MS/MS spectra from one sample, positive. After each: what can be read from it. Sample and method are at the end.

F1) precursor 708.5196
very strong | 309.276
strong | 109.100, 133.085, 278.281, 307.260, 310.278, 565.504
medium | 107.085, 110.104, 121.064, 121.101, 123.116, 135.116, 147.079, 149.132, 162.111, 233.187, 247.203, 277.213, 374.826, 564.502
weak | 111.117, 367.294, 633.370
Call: Tentative composition C37H74NO11+. It comes off at 16.8 min.

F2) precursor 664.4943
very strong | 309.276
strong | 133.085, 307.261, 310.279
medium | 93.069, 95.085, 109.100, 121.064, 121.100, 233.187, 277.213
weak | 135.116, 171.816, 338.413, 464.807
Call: C35H70NO10+; most likely C35H66O10 as [M+NH4]+. No structure assigned. Some main peaks are unassigned, so the spectrum may be mixed. It comes off at 16.9 min.

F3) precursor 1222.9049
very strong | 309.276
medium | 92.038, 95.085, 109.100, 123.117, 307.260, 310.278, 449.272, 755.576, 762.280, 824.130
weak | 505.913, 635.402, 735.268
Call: C66H128NO18+; most likely C33H62O9 as [2M+NH4]+. No structure assigned. Another ion of the same compound would help confirm this. Confidence 0.88. It comes off at 17.1 min.
Annotated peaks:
449.272 C22H41O9+
309.276 C20H37O2+
307.260 C20H35O2+
123.117 C9H15+
109.100 C8H13+
95.085 C7H11+

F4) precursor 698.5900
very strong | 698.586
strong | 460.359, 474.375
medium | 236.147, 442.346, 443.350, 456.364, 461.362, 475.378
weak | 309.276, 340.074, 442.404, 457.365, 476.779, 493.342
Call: C41H80NO7+; most likely C41H79NO7 as [M+H]+. No structure assigned. Confidence 0.93. It comes off at 17.1 min.
Annotated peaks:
698.586 C41H80NO7+ (precursor)
474.375 C26H52NO6+
460.359 C25H50NO6+
456.364 C26H50NO5+
309.276 C20H37O2+
236.147 C10H22NO5+

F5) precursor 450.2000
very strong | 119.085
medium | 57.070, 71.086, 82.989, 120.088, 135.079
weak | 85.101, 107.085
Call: Candidate ion formulas, none certain: C20H33N3NaO5S+ 0.18. Low-mass fragments fit 135.079 C9H11O+, 119.085 C9H11+, 71.086 C5H11+, 57.070 C4H9+. It comes off at 17.1 min.

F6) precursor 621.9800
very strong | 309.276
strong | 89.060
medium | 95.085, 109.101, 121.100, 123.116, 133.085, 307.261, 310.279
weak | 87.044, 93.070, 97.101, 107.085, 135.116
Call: Low-mass fragments fit 123.116 C9H15+, 121.100 C9H13+, 109.101 C8H13+, 95.085 C7H11+, 89.060 C4H9O2+. It comes off at 17.1 min.

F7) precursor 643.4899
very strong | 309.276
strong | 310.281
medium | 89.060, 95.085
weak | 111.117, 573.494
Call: Low-mass fragments fit 95.085 C7H11+, 89.060 C4H9O2+. It comes off at 16.6 min.

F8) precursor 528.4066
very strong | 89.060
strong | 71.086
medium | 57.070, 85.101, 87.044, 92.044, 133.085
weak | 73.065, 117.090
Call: Tentatively CCCCCCCCCCOCCOCCOCCOCCOCCOCCOCCOCCO or a related isomer (C26H54O9, [M+NH4]+). Confidence 0.53. It comes off at 17.1 min.
Annotated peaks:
133.085 C6H13O3+
117.090 C6H13O2+
89.060 C4H9O2+
87.044 C4H7O2+
85.101 C6H13+
73.065 C4H9O+
71.086 C5H11+
57.070 C4H9+
Possible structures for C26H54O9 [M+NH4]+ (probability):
CCCCCCCCCCOCCOCCOCCOCCOCCOCCOCCOCCO, p=0.41
none of these, p=0.59

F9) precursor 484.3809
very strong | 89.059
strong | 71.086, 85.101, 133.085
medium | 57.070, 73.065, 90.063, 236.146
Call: Tentatively CCCCCCCCCCOCCOCCOCCOCCOCCOCCOCCO or a related isomer (C24H50O8, [M+NH4]+). Class: Organooxygen compounds. Confidence 0.53. It comes off at 17.1 min.
Annotated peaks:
133.085 C6H13O3+
89.059 C4H9O2+
85.101 C6H13+
73.065 C4H9O+
71.086 C5H11+
57.070 C4H9+
Possible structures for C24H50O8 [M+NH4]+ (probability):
CCCCCCCCCCOCCOCCOCCOCCOCCOCCOCCO, p=0.38
none of these, p=0.62

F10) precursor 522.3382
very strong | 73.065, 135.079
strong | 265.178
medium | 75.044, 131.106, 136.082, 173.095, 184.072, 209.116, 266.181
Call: Tentative composition C29H48NO7+. The call may need more than this one scan. Confidence 0.53. It comes off at 16.9 min.
Annotated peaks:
265.178 C16H25O3+
209.116 C12H17O3+
184.072 C9H12O4+•
173.095 C12H13O+
135.079 C9H11O+
131.106 C7H15O2+
75.044 C3H7O2+
73.065 C4H9O+

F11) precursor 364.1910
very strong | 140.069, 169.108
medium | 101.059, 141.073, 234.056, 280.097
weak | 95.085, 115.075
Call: Candidate ion formulas, none certain: C20H30NO3S+ 0.80. If right, neutral C20H29NO3S, [M+H]+. Assuming C20H30NO3S+: fragments: 234.056 C12H12NO2S+, 140.069 C7H10NO2+, 115.075 C6H11O2+, 101.059 C5H9O2+, 95.085 C7H11+. It comes off at 16.7 min.

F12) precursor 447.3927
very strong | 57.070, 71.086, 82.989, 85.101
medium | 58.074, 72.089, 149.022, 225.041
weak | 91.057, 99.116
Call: C26H56O3P+; most likely C26H55O3P as [M+H]+. No structure assigned. Confidence 0.88. It comes off at 16.8 min.
Annotated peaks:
99.116 C7H15+
85.101 C6H13+
82.989 H4O3P+
71.086 C5H11+
57.070 C4H9+
Possible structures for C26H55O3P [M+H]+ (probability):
ditridecyl hydrogen phosphite, CCCCCCCCCCCCCOP(O)OCCCCCCCCCCCCC, p=0.30
bis(11-methyldodecyl) hydrogen phosphite, CC(C)CCCCCCCCCCOP(O)OCCCCCCCCCCC(C)C, p=0.07
octyl bis(3,5,5-trimethylhexyl) phosphite, CCCCCCCCOP(OCCC(C)CC(C)(C)C)OCCC(C)CC(C)(C)C, p=0.04
decyl dioctyl phosphite, CCCCCCCCCCOP(OCCCCCCCC)OCCCCCCCC, p=0.04
CC(C)CCCCCCCOP(OCCCCCC(C)C)OCCCCCC(C)C (in silico), p=0.03
none of these, p=0.52

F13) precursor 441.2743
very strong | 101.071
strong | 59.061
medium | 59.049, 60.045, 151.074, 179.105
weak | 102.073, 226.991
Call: Candidate ion formulas, none certain: C23H41N2O4S+ 0.25. Low-mass fragments fit 101.071 C4H9N2O+, 60.045 C2H6NO+, 59.061 C2H7N2+, 59.049 C3H7O+. It comes off at 16.9 min.

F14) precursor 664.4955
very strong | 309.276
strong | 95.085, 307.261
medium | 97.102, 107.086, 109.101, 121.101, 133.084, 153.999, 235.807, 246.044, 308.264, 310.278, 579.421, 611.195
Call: C35H70NO10+; most likely C35H66O10 as [M+NH4]+. No structure assigned. Confidence 0.88. It comes off at 16.5 min.
Annotated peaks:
579.421 C34H59O7+ loss of CH11NO3
309.276 C20H37O2+
307.261 C20H35O2+
246.044 C5H12NO10+
121.101 C9H13+
109.101 C8H13+
107.086 C8H11+
95.085 C7H11+

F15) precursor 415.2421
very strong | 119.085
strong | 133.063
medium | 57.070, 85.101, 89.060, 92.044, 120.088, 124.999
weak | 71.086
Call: Low-mass fragments fit 119.085 C9H11+, 89.060 C4H9O2+, 85.101 C6H13+. It comes off at 16.7 min.

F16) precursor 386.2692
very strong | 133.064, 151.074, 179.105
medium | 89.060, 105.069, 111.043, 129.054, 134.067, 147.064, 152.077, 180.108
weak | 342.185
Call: Candidate ion formulas, none certain: C21H40NO3S+ 0.77. If right, neutral C21H39NO3S, [M+H]+. Assuming C21H40NO3S+: assigned ions: 179.105 C11H15O2+, 151.074 C9H11O2+, 133.064 C9H9O+, 129.054 C6H9O3+, 111.043 C6H7O2+, 105.069 C8H9+. It comes off at 16.8 min.

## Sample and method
Source: Theonella swinhoei
Acquired on: Q Exactive
Study design: Extracts of whole Theonella swinhoei (yellow chemotype) sponge were compared with two Entotheonella-enriched cell fractions obtained by differential centrifugation. The aim is to link the sponge's polyketides and modified peptides to the Entotheonella symbiont.
Strain: yellow chemotype
Dataset: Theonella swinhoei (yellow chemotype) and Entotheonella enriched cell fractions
